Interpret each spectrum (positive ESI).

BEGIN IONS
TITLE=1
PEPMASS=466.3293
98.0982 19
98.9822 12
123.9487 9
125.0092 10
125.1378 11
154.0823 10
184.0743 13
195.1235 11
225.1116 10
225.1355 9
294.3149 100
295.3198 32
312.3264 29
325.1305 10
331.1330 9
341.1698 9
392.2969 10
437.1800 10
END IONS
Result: Probably LPE O-18:1, C23H48NO6P, as [M+H]+. RT = 456 s.
Peak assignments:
  294.3149: C20H40N+ loss of C3H9O6P
  312.3264: C20H42NO+ loss of C3H7O5P

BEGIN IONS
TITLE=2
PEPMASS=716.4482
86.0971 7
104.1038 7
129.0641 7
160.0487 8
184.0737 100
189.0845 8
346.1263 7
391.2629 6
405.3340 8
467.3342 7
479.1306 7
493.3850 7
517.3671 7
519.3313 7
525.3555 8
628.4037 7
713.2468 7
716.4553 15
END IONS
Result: Best ion formula, uncertain: C37H67NO10P+. Class: Glycerophospholipids. RT = 477 s.
Peak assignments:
  86.0971: C5H12N+
  346.1263: C11H25NO9P+
  405.3340: C26H45O3+
  467.3342: C27H47O6+
  525.3555: C26H54O8P+ loss of C11H13NO2
  716.4553: C37H67NO10P+ (precursor)

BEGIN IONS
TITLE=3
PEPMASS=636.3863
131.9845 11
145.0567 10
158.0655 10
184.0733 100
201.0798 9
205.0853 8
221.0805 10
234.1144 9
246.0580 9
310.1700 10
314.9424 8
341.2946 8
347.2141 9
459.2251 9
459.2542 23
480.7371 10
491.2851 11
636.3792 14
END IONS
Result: Best ion formula, uncertain: C31H59NO10P+. RT = 410 s.
Peak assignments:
  131.9845: C3H3NO3P+
  205.0853: C12H13O3+
  221.0805: C12H13O4+

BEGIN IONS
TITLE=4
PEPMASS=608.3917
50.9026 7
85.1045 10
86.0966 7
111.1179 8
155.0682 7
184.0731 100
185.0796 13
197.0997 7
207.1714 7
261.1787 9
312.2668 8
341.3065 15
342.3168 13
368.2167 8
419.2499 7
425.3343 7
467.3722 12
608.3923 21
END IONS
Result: Best ion formula, uncertain: C30H59NO9P+. RT = 473 s.
Peak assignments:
  86.0966: C5H12N+
  312.2668: C22H34N+
  341.3065: C21H41O3+
  467.3722: C28H51O5+ loss of C2H8NO4P
  608.3923: C30H59NO9P+ (precursor)

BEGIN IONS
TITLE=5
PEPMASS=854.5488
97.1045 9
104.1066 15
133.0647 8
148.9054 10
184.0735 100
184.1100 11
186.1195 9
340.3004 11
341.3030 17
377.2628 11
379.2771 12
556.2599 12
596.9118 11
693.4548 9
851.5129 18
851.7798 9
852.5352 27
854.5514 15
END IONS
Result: Best ion formula, uncertain: C46H81NO11P+. A better scan would help confirm this. RT = 488 s.
Peak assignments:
  104.1066: C5H14NO+
  133.0647: C9H9O+
  184.1100: C6H19NO3P+
  340.3004: C24H38N+
  341.3030: C21H41O3+
  854.5514: C46H81NO11P+ (precursor)

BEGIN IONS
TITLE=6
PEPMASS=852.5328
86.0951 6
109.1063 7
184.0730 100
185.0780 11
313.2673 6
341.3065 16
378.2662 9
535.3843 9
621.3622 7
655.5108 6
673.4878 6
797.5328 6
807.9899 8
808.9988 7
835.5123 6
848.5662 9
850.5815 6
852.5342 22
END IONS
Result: Best ion formula, uncertain: C46H79NO11P+. A better scan would help confirm this. RT = 481 s.
Peak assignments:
  341.3065: C21H41O3+
  378.2662: C22H36NO4+
  797.5328: C44H78O10P+ loss of C2HNO
  835.5123: C46H76O11P+ loss of NH3
  852.5342: C46H79NO11P+ (precursor)

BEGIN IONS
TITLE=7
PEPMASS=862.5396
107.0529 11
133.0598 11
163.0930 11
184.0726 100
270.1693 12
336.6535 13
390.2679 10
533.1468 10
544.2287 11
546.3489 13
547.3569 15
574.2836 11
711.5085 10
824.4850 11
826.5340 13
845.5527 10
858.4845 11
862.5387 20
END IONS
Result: Best ion formula, uncertain: C44H81NO13P+. A better scan would help confirm this. RT = 449 s

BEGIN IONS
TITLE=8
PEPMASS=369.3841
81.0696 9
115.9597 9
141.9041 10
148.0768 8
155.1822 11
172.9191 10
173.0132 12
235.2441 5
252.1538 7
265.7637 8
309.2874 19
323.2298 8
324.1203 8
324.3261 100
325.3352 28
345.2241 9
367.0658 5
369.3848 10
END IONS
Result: Likely formula C23H48N2O ([M+H]+, ion C23H49N2O+). RT = 470 s.
Peak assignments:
  81.0696: C6H9+
  324.3261: C21H42NO+ loss of C2H7N
  369.3848: C23H49N2O+ (precursor)
Possible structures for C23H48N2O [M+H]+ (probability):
  Stearamidopropyl dimethylamine, CCCCCCCCCCCCCCCCCC(=O)NCCCN(C)C, p=0.39
  N-[3-(dimethylamino)propyl]-16-methylheptadecanamide, CC(C)CCCCCCCCCCCCCCC(=O)NCCCN(C)C, p=0.16
  N-[1-(dimethylamino)propan-2-yl]octadecanamide, CCCCCCCCCCCCCCCCCC(=O)NC(C)CN(C)C, p=0.04
  none of these, p=0.41

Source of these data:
Source: Mus musculus
MS platform: maXis
Sample: method: extraction ethanol-water (9:1); C18 positive ESI; extract: ethanol-water (9:1); genotype: specific pathogen free; sex: female; health: healthy
Project: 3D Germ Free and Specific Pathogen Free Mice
Keywords: mouse
